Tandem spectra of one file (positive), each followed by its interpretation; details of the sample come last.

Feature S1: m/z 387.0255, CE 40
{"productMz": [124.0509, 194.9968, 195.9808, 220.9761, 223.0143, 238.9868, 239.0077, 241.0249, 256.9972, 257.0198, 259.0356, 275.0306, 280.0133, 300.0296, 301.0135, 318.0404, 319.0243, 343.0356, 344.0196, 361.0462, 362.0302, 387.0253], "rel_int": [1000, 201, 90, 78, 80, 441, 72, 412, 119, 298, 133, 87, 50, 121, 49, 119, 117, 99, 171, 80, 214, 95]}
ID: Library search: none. Ranked ion formulas (unconfirmed): C12H13N4O7P2+ (score 0.11, explains 83%). Losses from the precursor: HNCO to 344.0196. Fragments with one fitting formula: 124.0509 C5H6N3O+.

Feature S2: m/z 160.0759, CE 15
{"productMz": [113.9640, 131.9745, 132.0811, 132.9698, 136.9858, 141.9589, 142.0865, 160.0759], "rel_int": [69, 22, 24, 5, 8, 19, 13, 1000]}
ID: Best ion formula, uncertain: C10H10NO+. This spectrum alone may not be enough to confirm it.

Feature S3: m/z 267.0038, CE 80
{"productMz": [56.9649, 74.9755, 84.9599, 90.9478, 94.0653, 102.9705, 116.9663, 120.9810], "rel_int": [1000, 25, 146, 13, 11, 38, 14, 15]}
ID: Likely inorganic or metal-containing ion.

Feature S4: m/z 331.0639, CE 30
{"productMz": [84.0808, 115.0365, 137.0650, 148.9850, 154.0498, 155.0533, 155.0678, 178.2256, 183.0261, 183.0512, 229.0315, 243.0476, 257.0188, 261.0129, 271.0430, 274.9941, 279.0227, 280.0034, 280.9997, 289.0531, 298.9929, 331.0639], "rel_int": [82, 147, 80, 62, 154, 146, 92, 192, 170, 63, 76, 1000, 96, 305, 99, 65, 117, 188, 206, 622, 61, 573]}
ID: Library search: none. Formula: undetermined. Losses from the precursor: C2H2O to 289.0531. Fragments with one fitting formula: 154.0498 C7H8NO3+, 84.0808 C5H10N+.

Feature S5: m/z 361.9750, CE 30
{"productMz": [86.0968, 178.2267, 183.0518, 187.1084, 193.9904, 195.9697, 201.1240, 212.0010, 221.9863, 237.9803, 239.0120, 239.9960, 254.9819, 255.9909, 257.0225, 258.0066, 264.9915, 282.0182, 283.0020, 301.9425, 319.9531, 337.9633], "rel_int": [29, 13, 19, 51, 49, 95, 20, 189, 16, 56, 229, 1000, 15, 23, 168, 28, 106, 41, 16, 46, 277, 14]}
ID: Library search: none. Ranked ion formulas (unconfirmed): C10H8N3O8S2+ (score 0.65, explains 79%). The first would be C10H7N3O8S2 as [M+H]+. Under C10H8N3O8S2+: main product ions: 319.9531 C9H6NO8S2+, 282.0182 C10H8N3O5S+, 239.9960 C9H6NO5S+, 239.0120 C9H7N2O4S+, 212.0010 C8H6NO4S+.

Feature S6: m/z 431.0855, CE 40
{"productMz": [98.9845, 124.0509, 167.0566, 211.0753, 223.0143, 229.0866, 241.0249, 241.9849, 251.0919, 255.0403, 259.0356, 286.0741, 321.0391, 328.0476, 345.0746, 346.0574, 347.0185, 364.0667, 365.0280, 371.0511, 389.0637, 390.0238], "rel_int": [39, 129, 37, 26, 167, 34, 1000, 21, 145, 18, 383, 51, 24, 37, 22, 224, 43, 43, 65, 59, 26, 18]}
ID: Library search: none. Ranked ion formulas (unconfirmed): C21H16N2NaO7+ (score 0.18, explains 82%). Fragments with one fitting formula: 124.0509 C5H6N3O+.

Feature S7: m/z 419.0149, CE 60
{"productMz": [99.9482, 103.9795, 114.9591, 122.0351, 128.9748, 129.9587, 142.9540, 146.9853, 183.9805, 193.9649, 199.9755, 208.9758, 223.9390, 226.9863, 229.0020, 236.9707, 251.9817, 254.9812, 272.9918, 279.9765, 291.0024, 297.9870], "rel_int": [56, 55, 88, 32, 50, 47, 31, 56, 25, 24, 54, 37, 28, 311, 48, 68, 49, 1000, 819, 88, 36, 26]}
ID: Likely inorganic or metal-containing ion.

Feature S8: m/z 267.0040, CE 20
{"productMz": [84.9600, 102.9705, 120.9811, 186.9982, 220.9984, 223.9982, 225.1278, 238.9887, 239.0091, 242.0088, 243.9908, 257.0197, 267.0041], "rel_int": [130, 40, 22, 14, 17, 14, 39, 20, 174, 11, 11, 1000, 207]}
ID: Probably not a sample metabolite as such: calcium adduct ion, CaC7H7N4O5+. This scan alone may not settle the call.

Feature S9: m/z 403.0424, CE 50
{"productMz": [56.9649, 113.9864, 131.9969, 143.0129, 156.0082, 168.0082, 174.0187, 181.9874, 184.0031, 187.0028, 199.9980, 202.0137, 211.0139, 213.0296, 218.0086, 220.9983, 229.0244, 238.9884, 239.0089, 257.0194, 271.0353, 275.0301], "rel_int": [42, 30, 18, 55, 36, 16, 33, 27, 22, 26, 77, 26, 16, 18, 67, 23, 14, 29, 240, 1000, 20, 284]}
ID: Likely metal adduct ion.

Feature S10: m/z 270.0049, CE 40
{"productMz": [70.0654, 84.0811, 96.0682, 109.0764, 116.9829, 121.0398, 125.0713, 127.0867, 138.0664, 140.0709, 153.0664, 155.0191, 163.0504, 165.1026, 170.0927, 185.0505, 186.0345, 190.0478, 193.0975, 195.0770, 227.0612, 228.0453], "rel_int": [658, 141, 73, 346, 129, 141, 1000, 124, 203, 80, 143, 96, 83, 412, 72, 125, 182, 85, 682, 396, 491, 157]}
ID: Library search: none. Formula: undetermined.

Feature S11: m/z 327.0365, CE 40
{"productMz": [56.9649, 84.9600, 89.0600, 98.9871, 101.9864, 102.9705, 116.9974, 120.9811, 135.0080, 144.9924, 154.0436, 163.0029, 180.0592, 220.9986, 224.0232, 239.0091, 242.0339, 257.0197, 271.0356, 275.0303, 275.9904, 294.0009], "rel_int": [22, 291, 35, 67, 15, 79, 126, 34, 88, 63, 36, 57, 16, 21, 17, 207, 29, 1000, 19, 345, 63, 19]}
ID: Probably not a sample metabolite as such: calcium adduct ion, CaC10H16O8Na+.

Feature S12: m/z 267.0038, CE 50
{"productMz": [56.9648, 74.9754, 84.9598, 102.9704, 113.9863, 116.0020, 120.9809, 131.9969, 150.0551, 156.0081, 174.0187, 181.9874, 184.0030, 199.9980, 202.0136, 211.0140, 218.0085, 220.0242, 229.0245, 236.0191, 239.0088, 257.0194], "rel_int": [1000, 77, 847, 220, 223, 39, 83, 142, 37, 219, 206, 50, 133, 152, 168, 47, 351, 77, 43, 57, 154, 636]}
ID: Probably not a sample metabolite as such: calcium adduct ion, CaC7H7N4O5+.

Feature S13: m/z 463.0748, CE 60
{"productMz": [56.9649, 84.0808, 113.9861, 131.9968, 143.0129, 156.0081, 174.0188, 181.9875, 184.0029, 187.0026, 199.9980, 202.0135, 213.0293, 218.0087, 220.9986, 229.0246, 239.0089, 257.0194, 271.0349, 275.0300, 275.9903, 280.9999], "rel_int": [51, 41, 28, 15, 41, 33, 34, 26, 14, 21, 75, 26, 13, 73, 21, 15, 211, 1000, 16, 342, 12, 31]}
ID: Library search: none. Formula: undetermined.

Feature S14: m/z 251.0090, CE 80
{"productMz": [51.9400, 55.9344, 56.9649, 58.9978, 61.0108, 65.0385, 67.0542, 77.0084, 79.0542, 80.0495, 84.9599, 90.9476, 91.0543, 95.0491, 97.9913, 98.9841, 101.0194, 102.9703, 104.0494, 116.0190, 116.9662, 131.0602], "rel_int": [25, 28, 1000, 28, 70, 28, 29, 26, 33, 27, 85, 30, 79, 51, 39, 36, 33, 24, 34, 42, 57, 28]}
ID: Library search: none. Formula: undetermined. Fragments with one fitting formula: 91.0543 C7H7+.

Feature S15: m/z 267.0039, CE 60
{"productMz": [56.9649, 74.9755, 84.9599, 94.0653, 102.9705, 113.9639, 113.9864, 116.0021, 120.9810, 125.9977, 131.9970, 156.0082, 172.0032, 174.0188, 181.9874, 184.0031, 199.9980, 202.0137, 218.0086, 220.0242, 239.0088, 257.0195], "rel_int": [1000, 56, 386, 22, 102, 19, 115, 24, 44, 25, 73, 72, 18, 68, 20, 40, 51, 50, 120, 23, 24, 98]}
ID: Probably not a sample metabolite as such: calcium adduct ion, CaC7H7N4O5+.

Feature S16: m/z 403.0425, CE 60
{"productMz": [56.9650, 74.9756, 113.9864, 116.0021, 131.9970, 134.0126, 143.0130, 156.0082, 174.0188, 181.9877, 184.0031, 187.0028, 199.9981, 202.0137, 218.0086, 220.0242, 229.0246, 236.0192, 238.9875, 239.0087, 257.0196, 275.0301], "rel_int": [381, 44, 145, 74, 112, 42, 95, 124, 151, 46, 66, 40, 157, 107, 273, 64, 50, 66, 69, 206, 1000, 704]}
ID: Likely metal adduct ion.

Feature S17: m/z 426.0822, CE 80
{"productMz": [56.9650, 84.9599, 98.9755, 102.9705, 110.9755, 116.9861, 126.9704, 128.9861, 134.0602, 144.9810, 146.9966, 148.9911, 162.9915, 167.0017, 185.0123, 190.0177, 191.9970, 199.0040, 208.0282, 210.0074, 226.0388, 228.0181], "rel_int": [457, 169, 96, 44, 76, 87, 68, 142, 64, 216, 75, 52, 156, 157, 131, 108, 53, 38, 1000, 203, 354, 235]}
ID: Probably not a sample metabolite as such: calcium adduct ion, CaC15H23O10Na+.

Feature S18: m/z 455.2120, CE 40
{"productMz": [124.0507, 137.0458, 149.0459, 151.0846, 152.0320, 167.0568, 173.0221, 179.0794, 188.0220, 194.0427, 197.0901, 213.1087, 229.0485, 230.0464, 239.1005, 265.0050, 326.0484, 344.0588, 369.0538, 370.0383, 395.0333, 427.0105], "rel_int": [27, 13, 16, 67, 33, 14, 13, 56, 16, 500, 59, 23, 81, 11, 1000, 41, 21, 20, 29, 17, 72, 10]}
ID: Best ion formula, uncertain: C18H32N4NaO8+. Likely class: Carboxylic acids and derivatives.
Peak assignments: 239.1005 = C9H16N2NaO4+; 197.0901 = C7H14N2NaO3+; 194.0427 = C7H9NNaO4+; 179.0794 = C7H12N2NaO2+; 151.0846 = C6H12N2NaO+

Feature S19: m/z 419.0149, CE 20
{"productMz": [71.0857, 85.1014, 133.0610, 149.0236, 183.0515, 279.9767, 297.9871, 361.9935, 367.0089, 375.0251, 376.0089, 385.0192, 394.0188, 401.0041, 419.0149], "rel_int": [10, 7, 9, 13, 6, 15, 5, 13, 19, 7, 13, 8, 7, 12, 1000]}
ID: Likely inorganic or metal-containing ion. This scan alone may not settle the call.

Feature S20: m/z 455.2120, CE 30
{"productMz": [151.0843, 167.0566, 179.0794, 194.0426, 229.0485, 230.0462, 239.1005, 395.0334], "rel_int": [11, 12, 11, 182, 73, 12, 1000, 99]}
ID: Best ion formula, uncertain: C18H32N4NaO8+. Likely class: Carboxylic acids and derivatives.
Peak assignments: 239.1005 = C9H16N2NaO4+; 194.0426 = C7H9NNaO4+

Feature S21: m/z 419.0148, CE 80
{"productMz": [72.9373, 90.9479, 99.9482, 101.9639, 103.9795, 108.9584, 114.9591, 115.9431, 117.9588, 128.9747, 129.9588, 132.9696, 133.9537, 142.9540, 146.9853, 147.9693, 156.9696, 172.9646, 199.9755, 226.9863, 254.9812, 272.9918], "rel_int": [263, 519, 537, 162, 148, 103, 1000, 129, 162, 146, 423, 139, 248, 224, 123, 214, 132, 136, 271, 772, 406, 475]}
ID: Likely inorganic or metal-containing ion.

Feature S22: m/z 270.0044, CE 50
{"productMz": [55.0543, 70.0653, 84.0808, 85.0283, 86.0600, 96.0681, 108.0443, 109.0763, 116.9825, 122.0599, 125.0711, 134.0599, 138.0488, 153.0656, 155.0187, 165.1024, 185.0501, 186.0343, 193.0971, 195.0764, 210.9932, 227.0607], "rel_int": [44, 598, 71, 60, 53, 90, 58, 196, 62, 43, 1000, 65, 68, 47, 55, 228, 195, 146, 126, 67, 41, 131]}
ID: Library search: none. Formula: undetermined.

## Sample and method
Species named by the depositors: Homo sapiens
Title: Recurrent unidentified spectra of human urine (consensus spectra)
